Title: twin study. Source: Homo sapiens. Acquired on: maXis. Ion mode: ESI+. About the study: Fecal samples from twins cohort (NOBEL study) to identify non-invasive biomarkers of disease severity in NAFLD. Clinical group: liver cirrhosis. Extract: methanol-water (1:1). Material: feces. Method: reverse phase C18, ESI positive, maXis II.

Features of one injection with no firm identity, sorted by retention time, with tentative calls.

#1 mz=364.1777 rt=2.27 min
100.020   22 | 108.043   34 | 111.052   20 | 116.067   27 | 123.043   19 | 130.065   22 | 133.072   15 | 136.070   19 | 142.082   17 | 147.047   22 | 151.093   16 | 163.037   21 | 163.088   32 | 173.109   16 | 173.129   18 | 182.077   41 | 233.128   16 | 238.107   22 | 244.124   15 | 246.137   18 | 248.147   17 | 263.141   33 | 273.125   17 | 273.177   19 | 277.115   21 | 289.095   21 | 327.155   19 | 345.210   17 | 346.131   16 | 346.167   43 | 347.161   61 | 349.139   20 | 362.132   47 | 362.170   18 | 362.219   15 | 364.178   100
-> Neutral losses: H2O to 346.167. Fragments with one fitting formula: 130.065 C9H8N+.

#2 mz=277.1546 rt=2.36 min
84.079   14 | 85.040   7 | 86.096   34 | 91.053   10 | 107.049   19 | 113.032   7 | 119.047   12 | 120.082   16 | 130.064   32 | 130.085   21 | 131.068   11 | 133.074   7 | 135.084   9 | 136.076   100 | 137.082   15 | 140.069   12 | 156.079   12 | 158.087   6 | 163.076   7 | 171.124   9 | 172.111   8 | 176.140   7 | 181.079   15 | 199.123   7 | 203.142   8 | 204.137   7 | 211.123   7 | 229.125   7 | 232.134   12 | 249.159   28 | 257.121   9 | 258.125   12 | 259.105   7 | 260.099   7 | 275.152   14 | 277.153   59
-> C15H21N2O3+; most likely C15H20N2O3 as [M+H]+. No structure assigned.

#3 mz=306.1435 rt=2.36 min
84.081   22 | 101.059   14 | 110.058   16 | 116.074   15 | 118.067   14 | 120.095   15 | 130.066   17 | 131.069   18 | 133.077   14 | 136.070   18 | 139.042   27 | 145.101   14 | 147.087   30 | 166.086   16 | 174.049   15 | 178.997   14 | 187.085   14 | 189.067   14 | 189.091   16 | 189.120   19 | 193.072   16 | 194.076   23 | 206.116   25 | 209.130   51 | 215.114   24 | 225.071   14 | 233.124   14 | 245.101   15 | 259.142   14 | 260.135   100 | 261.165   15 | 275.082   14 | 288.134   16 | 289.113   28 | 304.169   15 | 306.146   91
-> Fragments with one fitting formula: 166.086 C9H12NO2+, 145.101 C11H13+, 84.081 C5H10N+.

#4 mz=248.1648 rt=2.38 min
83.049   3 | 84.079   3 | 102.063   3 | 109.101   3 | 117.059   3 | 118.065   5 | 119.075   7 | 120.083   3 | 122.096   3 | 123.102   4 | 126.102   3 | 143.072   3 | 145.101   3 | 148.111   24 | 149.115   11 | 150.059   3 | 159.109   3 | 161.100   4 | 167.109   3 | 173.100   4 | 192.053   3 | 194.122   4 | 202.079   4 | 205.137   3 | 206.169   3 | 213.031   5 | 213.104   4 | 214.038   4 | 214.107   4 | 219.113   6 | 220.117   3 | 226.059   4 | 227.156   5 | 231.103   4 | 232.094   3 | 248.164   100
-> Tentative composition C15H22NO2+. This scan alone may not settle the call.

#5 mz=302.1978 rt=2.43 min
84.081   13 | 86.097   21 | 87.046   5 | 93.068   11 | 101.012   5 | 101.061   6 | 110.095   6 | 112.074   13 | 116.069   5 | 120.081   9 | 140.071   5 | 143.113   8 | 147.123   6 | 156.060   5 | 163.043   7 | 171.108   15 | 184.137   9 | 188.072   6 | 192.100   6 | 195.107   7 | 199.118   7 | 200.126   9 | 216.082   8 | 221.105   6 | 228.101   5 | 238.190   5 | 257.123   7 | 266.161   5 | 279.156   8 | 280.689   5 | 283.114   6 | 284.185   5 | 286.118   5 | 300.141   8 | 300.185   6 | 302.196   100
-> Fragments with one fitting formula: 84.081 C5H10N+.

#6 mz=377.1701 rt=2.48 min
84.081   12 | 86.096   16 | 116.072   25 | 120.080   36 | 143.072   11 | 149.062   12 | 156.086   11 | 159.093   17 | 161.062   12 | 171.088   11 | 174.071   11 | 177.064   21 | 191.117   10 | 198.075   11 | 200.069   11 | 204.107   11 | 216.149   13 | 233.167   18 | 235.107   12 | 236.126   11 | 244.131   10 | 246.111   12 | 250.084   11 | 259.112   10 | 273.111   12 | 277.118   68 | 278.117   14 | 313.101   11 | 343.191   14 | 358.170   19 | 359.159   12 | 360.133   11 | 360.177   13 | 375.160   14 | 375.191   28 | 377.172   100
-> Neutral losses: H2O to 359.159. Fragments with one fitting formula: 120.080 C8H10N+, 86.096 C5H12N+, 84.081 C5H10N+.

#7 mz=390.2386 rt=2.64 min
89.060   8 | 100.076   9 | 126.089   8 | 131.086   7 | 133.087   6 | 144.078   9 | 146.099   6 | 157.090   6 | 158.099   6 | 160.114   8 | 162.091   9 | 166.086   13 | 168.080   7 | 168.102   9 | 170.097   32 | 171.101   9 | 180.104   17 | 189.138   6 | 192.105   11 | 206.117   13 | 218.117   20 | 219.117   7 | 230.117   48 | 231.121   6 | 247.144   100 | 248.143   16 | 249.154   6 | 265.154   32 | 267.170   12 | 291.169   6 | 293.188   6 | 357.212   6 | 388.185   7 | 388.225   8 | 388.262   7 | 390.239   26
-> Fragments with one fitting formula: 166.086 C9H12NO2+, 100.076 C5H10NO+, 89.060 C4H9O2+.

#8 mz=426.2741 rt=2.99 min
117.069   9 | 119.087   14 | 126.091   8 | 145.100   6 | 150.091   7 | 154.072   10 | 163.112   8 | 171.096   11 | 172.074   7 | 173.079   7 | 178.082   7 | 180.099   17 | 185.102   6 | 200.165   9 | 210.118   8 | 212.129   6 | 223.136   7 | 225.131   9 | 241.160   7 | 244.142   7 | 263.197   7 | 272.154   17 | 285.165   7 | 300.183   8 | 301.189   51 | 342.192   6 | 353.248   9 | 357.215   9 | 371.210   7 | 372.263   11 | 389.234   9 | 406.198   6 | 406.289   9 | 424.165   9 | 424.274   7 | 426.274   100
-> Fragments with one fitting formula: 163.112 C11H15O+, 150.091 C9H12NO+, 126.091 C7H12NO+, 117.069 C9H9+.
